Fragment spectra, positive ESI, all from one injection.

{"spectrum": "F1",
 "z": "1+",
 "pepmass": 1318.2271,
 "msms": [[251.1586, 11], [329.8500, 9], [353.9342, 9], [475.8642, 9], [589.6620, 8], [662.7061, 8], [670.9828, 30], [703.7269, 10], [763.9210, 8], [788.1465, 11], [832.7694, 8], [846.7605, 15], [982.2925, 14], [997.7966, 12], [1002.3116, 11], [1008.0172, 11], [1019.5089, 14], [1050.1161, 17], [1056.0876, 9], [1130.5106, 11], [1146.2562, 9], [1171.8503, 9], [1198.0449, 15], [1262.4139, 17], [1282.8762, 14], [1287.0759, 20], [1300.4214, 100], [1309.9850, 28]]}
Tentative composition C84H162N2NaO6+. This ion alone may not settle the call. Much of the strong signal is not assigned to this ion. Elutes at 3862 s.

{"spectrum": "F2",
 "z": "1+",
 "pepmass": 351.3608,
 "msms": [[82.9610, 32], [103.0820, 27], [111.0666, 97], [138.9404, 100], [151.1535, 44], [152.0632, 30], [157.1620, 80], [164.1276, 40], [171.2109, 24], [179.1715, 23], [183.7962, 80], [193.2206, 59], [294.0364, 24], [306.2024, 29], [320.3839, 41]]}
Small ions: 171.2109 C12H27+. Formula: undetermined. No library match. Elutes at 3847 s.

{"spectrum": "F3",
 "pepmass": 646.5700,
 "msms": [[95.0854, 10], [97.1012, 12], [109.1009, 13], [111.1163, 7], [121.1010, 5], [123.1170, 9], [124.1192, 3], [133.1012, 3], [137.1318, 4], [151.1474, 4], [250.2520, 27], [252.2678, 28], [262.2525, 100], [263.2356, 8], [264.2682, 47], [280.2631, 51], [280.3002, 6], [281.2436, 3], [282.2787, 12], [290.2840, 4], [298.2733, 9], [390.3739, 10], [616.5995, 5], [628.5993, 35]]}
Likely inorganic or metal-containing ion. This scan alone may not settle the call. Elutes at 3825 s.

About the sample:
Sample origin: Homo sapiens
Instrument: LTQ Orbitrap Velos
Run details: treatment: icMERS-CoV infection; material: primary human airway epithelial cells; method: lipidomics LC-MS/MS positive mode, HSS T3 column, LTQ Orbitrap Velos; time: 12 h
Data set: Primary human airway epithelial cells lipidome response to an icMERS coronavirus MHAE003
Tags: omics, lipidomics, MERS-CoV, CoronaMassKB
